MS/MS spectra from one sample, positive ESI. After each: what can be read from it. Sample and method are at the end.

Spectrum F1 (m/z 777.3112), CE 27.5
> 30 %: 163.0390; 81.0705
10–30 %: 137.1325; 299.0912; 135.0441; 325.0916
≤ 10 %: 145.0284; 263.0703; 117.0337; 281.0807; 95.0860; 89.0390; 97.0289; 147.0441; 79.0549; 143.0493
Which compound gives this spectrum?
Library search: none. Formula: undetermined. Fragments with one fitting formula: 137.1325 C10H17+, 81.0705 C6H9+.

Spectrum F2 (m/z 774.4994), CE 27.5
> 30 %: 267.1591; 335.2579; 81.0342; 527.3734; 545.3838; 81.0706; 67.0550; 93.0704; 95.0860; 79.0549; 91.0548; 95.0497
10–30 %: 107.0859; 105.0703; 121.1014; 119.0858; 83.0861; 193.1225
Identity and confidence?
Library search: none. Formula: undetermined. Fragments with one fitting formula: 121.1014 C9H13+, 119.0858 C9H11+, 107.0859 C8H11+, 105.0703 C8H9+, 95.0860 C7H11+, 95.0497 C6H7O+, 93.0704 C7H9+, 91.0548 C7H7+, 83.0861 C6H11+, 81.0706 C6H9+, 81.0342 C5H5O+. Commonly read as 91.0548 (benzyl or tropylium), though other structures fit.

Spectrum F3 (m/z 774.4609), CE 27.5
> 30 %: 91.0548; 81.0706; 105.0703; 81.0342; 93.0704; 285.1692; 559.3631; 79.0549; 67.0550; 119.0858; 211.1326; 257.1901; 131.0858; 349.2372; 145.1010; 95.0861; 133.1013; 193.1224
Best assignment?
C39H68NO14+; most likely C39H64O14 as [M+NH4]+. No structure assigned. Estimated probability 0.79.
Fragment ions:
- 67.0550 C5H7+
- 79.0549 C6H7+
- 81.0342 C5H5O+
- 81.0706 C6H9+
- 91.0548 C7H7+
- 93.0704 C7H9+
- 95.0861 C7H11+
- 105.0703 C8H9+
- 119.0858 C9H11+
- 131.0858 C10H11+
- 133.1013 C10H13+
- 145.1010 C11H13+
- 193.1224 C12H17O2+
- 211.1326 C12H19O3+
- 257.1901 C18H25O+
- 285.1692 C15H25O5+
- 349.2372 C21H33O4+

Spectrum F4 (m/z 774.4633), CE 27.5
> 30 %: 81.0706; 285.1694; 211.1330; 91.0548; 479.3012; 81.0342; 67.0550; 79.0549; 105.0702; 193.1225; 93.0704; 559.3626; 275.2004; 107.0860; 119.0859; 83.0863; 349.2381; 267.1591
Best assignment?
C39H68NO14+; most likely C39H64O14 as [M+NH4]+. No structure assigned. Estimated probability 0.81.
Fragment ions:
- 67.0550 C5H7+
- 79.0549 C6H7+
- 81.0342 C5H5O+
- 81.0706 C6H9+
- 83.0863 C6H11+
- 91.0548 C7H7+
- 93.0704 C7H9+
- 105.0702 C8H9+
- 107.0860 C8H11+
- 119.0859 C9H11+
- 193.1225 C12H17O2+
- 211.1330 C12H19O3+
- 267.1591 C15H23O4+
- 275.2004 C18H27O2+
- 285.1694 C15H25O5+
- 349.2381 C21H33O4+
- 479.3012 C27H43O7+

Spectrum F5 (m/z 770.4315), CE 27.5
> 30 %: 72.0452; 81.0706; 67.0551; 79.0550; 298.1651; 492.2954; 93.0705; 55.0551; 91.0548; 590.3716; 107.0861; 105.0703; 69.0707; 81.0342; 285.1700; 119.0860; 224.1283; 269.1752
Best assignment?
Best ion formula, uncertain: C39H64NO14+. Estimated probability 0.55.
Fragment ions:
- 55.0551 C4H7+
- 67.0551 C5H7+
- 69.0707 C5H9+
- 72.0452 C3H6NO+
- 79.0550 C6H7+
- 81.0342 C5H5O+
- 81.0706 C6H9+
- 91.0548 C7H7+
- 93.0705 C7H9+
- 105.0703 C8H9+
- 107.0861 C8H11+
- 119.0860 C9H11+
- 224.1283 C12H18NO3+
- 269.1752 C15H25O4+
- 285.1700 C15H25O5+
- 298.1651 C15H24NO5+
- 492.2954 C27H42NO7+
- 590.3716 C33H52NO8+

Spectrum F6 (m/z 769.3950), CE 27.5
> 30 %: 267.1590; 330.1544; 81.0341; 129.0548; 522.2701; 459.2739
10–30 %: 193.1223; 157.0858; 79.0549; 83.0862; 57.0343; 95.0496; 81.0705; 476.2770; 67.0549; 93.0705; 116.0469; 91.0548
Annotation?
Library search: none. Formula: undetermined. Fragments with one fitting formula: 157.0858 C8H13O3+, 129.0548 C6H9O3+, 95.0496 C6H7O+, 93.0705 C7H9+, 91.0548 C7H7+, 83.0862 C6H11+, 81.0705 C6H9+, 81.0341 C5H5O+, 79.0549 C6H7+.

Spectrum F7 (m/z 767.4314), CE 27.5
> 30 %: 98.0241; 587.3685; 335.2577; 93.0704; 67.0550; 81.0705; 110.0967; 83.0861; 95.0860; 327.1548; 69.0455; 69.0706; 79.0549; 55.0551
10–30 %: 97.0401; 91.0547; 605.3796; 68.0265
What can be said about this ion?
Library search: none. Formula: undetermined. Precursor loses C6H10O5 to 605.3796, C6H12O6 to 587.3685. Fragments with one fitting formula: 110.0967 C7H12N+, 98.0241 C4H4NO2+, 97.0401 C4H5N2O+, 95.0860 C7H11+, 93.0704 C7H9+, 91.0547 C7H7+, 83.0861 C6H11+, 81.0705 C6H9+, 79.0549 C6H7+. Commonly read as 91.0547 (benzyl or tropylium), though other structures fit.

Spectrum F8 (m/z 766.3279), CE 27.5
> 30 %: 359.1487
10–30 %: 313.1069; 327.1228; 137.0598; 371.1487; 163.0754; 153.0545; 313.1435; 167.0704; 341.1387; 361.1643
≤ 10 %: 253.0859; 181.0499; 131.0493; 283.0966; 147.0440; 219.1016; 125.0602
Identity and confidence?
C37H52NO16+; most likely C37H48O16 as [M+NH4]+. No structure assigned. Estimated probability 0.85.
Fragment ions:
- 125.0602 C7H9O2+
- 131.0493 C9H7O+
- 137.0598 C8H9O2+
- 147.0440 C9H7O2+
- 153.0545 C8H9O3+
- 163.0754 C10H11O2+
- 167.0704 C9H11O3+
- 181.0499 C9H9O4+
- 219.1016 C13H15O3+
- 253.0859 C16H13O3+
- 283.0966 C17H15O4+
- 313.1069 C18H17O5+
- 313.1435 C19H21O4+
- 327.1228 C19H19O5+
- 341.1387 C20H21O5+
- 359.1487 C20H23O6+
- 361.1643 C20H25O6+
- 371.1487 C21H23O6+

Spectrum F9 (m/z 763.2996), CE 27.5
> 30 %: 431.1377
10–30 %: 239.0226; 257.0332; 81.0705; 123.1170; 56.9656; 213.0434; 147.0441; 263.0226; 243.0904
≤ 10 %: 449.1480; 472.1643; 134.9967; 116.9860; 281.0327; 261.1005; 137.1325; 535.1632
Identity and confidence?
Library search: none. Formula: undetermined. Fragments with one fitting formula: 123.1170 C9H15+, 81.0705 C6H9+.

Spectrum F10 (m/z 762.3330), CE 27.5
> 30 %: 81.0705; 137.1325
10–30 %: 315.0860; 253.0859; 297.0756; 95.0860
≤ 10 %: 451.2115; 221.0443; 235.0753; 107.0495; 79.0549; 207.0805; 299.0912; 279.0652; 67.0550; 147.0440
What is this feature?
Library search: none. Formula: undetermined. Fragments with one fitting formula: 137.1325 C10H17+, 107.0495 C7H7O+, 95.0860 C7H11+, 81.0705 C6H9+.

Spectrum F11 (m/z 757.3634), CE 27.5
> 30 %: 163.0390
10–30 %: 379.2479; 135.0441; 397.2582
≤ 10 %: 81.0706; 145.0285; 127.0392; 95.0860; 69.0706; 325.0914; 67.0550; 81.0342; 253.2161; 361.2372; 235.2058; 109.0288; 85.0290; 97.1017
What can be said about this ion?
Best ion formula, uncertain: C37H57O16+. Estimated probability 0.55.
Fragment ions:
- 67.0550 C5H7+
- 69.0706 C5H9+
- 81.0342 C5H5O+
- 81.0706 C6H9+
- 85.0290 C4H5O2+
- 95.0860 C7H11+
- 97.1017 C7H13+
- 109.0288 C6H5O2+
- 127.0392 C6H7O3+
- 135.0441 C8H7O2+
- 145.0285 C9H5O2+
- 163.0390 C9H7O3+
- 235.2058 C16H27O+
- 253.2161 C16H29O2+
- 325.0914 C15H17O8+
- 361.2372 C22H33O4+
- 379.2479 C22H35O5+
- 397.2582 C22H37O6+

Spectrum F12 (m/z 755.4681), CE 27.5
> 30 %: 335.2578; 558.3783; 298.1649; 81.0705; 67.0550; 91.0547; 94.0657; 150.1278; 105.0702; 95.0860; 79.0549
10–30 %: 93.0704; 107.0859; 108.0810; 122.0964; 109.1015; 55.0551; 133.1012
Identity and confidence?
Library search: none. Tentative formulas, best first: C39H67N2O12+ (90% of fragment height). Fragments with one fitting formula: 150.1278 C10H16N+, 133.1012 C10H13+, 122.0964 C8H12N+, 109.1015 C8H13+, 108.0810 C7H10N+, 107.0859 C8H11+, 105.0702 C8H9+, 95.0860 C7H11+, 94.0657 C6H8N+, 93.0704 C7H9+, 91.0547 C7H7+, 81.0705 C6H9+, 79.0549 C6H7+. Commonly read as 91.0547 (benzyl or tropylium), though other structures fit.

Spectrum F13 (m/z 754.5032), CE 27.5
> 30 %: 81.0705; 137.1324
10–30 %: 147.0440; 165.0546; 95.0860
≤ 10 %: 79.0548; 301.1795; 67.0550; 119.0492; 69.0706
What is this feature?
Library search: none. Tentative formulas, best first: C41H73NO9P+ (85% of fragment height); C48H68NO6+ (85% of fragment height). Fragments with one fitting formula: 137.1324 C10H17+, 95.0860 C7H11+, 81.0705 C6H9+.

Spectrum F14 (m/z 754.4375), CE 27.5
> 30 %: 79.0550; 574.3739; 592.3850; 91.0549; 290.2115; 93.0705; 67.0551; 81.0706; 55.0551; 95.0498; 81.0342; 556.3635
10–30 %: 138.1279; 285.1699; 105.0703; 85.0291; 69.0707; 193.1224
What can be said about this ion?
Best ion formula, uncertain: C39H64NO13+. Estimated probability 0.68.
Fragment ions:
- 55.0551 C4H7+
- 67.0551 C5H7+
- 69.0707 C5H9+
- 79.0550 C6H7+
- 81.0342 C5H5O+
- 81.0706 C6H9+
- 85.0291 C4H5O2+
- 91.0549 C7H7+
- 93.0705 C7H9+
- 95.0498 C6H7O+
- 105.0703 C8H9+
- 138.1279 C9H16N+
- 193.1224 C12H17O2+
- 285.1699 C15H25O5+
- 290.2115 C18H28NO2+
- 556.3635 C33H50NO6+
- 574.3739 C33H52NO7+
- 592.3850 C33H54NO8+

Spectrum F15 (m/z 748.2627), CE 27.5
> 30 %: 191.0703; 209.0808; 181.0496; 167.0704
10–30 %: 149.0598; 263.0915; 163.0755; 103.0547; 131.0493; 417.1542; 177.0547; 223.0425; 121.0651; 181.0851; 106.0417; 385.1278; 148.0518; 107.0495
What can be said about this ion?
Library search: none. Tentative formulas, best first: C36H46NO14S+ (96% of fragment height). Fragments with one fitting formula: 121.0651 C8H9O+, 107.0495 C7H7O+, 103.0547 C8H7+.

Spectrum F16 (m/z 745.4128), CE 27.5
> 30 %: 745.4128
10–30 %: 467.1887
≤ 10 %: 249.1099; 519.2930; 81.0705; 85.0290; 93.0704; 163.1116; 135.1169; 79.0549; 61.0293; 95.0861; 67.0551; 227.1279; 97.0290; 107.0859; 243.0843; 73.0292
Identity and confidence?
C39H62NaO12+; most likely C39H62O12 as [M+Na]+. No structure assigned. Estimated probability 0.78.
Fragment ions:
- 61.0293 C2H5O2+
- 67.0551 C5H7+
- 73.0292 C3H5O2+
- 79.0549 C6H7+
- 81.0705 C6H9+
- 85.0290 C4H5O2+
- 93.0704 C7H9+
- 95.0861 C7H11+
- 97.0290 C5H5O2+
- 107.0859 C8H11+
- 135.1169 C10H15+
- 163.1116 C11H15O+
- 227.1279 C12H19O4+
- 243.0843 C9H16NaO6+
- 249.1099 C12H18NaO4+
- 467.1887 C21H32NaO10+
- 519.2930 C27H44NaO8+
- 745.4128 C39H62NaO12+ precursor

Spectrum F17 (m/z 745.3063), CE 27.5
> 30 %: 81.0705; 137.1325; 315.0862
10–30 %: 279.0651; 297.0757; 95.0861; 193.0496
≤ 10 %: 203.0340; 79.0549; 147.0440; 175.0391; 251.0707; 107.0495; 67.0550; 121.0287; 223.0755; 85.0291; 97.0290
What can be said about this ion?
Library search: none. Tentative formulas, best first: C38H49O15+ (97% of fragment height). Top candidate: [M+H]+ of C38H48O15. If C38H49O15+: fragment formulas: 315.0862 C17H15O6+, 297.0757 C17H13O5+, 279.0651 C17H11O4+, 251.0707 C16H11O3+, 203.0340 C11H7O4+, 193.0496 C10H9O4+, 175.0391 C10H7O3+, 147.0440 C9H7O2+, 137.1325 C10H17+, 107.0495 C7H7O+, 95.0861 C7H11+, 81.0705 C6H9+, 79.0549 C6H7+, 67.0550 C5H7+.

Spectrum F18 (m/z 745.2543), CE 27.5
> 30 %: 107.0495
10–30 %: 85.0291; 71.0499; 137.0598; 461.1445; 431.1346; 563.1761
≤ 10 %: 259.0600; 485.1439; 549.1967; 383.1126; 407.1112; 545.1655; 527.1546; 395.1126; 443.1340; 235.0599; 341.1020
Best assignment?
C33H45O19+; most likely C33H44O19 as [M+H]+. No structure assigned. Estimated probability 0.81.
Fragment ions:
- 71.0499 C4H7O+
- 85.0291 C4H5O2+
- 107.0495 C7H7O+
- 137.0598 C8H9O2+
- 235.0599 C12H11O5+
- 259.0600 C14H11O5+
- 341.1020 C19H17O6+
- 383.1126 C21H19O7+
- 395.1126 C22H19O7+
- 431.1346 C22H23O9+
- 443.1340 C23H23O9+
- 461.1445 C23H25O10+
- 549.1967 C27H33O12+
- 563.1761 C27H31O13+

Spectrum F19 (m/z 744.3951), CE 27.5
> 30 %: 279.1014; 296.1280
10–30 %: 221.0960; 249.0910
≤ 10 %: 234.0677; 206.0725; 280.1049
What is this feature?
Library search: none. Tentative formulas, best first: C40H58NO12+ (96% of fragment height). Top candidate: [M+H]+ of C40H57NO12. If C40H58NO12+: main product ions: 296.1280 C18H18NO3+, 279.1014 C18H15O3+, 249.0910 C17H13O2+, 221.0960 C16H13O+.

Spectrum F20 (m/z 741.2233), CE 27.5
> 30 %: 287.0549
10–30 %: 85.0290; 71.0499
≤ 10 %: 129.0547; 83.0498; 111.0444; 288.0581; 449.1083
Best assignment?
[M+H]+ of C33H40O19; a weak lead is CC1OC(Oc2c(-c3ccc(O)cc3)oc3cc(OC4OC(CO)C(O)C(O)C4OC4OC(C)C(O)C(O)C4O)cc(O)c3c2=O)C(O)C(O)C1O or something close to it. Estimated probability 0.53.
Fragment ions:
- 71.0499 C4H7O+
- 85.0290 C4H5O2+
- 129.0547 C6H9O3+
- 287.0549 C15H11O6+
Chance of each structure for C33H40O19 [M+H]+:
- Kaempferol-3-Glucoside-2''-Rhamnoside-7-Rhamnoside, CC1OC(Oc2cc(O)c3c(=O)c(OC4OC(CO)C(O)C(O)C4OC4OC(C)C(O)C(O)C4O)c(-c4ccc(O)cc4)oc3c2)C(O)C(O)C1O (0.16)
- CC1OC(Oc2cc(O)c3c(=O)c(OC4OC(C)C(O)C(O)C4OC4OC(CO)C(O)C(O)C4O)c(-c4ccc(O)cc4)oc3c2)C(O)C(O)C1O (0.10)
- CC1OC(Oc2c(-c3ccc(O)cc3)oc3cc(OC4OC(CO)C(O)C(O)C4OC4OC(C)C(O)C(O)C4O)cc(O)c3c2=O)C(O)C(O)C1O (0.09)
- CC1OC(Oc2cc(O)c3c(=O)c(OC4OC(C)C(OC5OC(CO)C(O)C(O)C5O)C(O)C4O)c(-c4ccc(O)cc4)oc3c2)C(O)C(O)C1O (0.08)
- not listed (0.57)

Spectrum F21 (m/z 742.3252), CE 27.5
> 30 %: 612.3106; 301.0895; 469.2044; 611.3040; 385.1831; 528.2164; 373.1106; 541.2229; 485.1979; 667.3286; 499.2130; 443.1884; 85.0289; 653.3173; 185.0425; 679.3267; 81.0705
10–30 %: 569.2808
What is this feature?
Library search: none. Formula: undetermined. Fragments with one fitting formula: 85.0289 C4H5O2+, 81.0705 C6H9+.

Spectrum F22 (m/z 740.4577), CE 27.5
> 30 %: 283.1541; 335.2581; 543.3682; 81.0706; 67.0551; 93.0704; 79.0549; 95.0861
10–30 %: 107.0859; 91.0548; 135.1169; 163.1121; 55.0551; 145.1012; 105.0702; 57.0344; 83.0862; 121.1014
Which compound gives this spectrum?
Best ion formula, uncertain: C39H66NO12+. Estimated probability 0.64.
Fragment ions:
- 55.0551 C4H7+
- 57.0344 C3H5O+
- 67.0551 C5H7+
- 79.0549 C6H7+
- 81.0706 C6H9+
- 83.0862 C6H11+
- 91.0548 C7H7+
- 93.0704 C7H9+
- 95.0861 C7H11+
- 105.0702 C8H9+
- 107.0859 C8H11+
- 121.1014 C9H13+
- 135.1169 C10H15+
- 145.1012 C11H13+
- 163.1121 C11H15O+
- 283.1541 C15H23O5+
- 335.2581 C21H35O3+
- 543.3682 C33H51O6+

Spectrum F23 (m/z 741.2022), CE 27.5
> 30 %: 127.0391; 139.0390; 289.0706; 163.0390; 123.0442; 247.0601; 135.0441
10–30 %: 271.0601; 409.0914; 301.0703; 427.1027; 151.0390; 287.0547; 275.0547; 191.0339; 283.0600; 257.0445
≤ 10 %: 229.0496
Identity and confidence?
C36H37O17+; most likely C36H36O17 as [M+H]+. No structure assigned. Estimated probability 0.97.
Fragment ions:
- 123.0442 C7H7O2+
- 127.0391 C6H7O3+
- 135.0441 C8H7O2+
- 139.0390 C7H7O3+
- 151.0390 C8H7O3+
- 163.0390 C9H7O3+
- 191.0339 C10H7O4+
- 229.0496 C13H9O4+
- 247.0601 C13H11O5+
- 257.0445 C14H9O5+
- 271.0601 C15H11O5+
- 275.0547 C14H11O6+
- 283.0600 C16H11O5+
- 287.0547 C15H11O6+
- 289.0706 C15H13O6+
- 301.0703 C16H13O6+
- 409.0914 C22H17O8+
- 427.1027 C22H19O9+
Chance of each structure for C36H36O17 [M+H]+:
- 7-O-Glucopyranosylcatechin-(4alpha->8)-catechin, OCC1OC(Oc2cc(O)c3c(c2)OC(c2ccc(O)c(O)c2)C(O)C3c2c(O)cc(O)c3c2OC(c2ccc(O)c(O)c2)C(O)C3)C(O)C(O)C1O (0.06)
- OCC1OC(OC2C(c3ccc(O)c(O)c3)Oc3cc(O)cc(O)c3C2c2c(O)cc(O)c3c2OC(c2ccc(O)c(O)c2)C(O)C3)C(O)C(O)C1O (0.05)
- not listed (0.89)

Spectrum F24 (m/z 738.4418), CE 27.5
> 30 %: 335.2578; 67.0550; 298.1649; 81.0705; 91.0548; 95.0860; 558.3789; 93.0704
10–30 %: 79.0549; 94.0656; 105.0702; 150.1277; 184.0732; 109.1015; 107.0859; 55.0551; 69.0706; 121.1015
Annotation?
Best ion formula, uncertain: C39H64NO12+. Estimated probability 0.69.
Fragment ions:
- 55.0551 C4H7+
- 67.0550 C5H7+
- 69.0706 C5H9+
- 79.0549 C6H7+
- 81.0705 C6H9+
- 91.0548 C7H7+
- 93.0704 C7H9+
- 94.0656 C6H8N+
- 95.0860 C7H11+
- 105.0702 C8H9+
- 107.0859 C8H11+
- 109.1015 C8H13+
- 121.1015 C9H13+
- 150.1277 C10H16N+
- 184.0732 C9H12O4+•
- 298.1649 C15H24NO5+
- 335.2578 C21H35O3+
- 558.3789 C33H52NO6+

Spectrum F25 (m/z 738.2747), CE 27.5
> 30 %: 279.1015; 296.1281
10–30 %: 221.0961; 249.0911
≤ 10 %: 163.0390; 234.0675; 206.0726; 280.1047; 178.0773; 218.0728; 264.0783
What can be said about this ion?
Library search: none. Tentative formulas, best first: C38H44NO14+ (95% of fragment height).

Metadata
Study organism: Michelia maudiae
MS platform: Q Exactive
Data set: Reference metabolome of Michelia maudiae, several tissues, redundant spectra removed
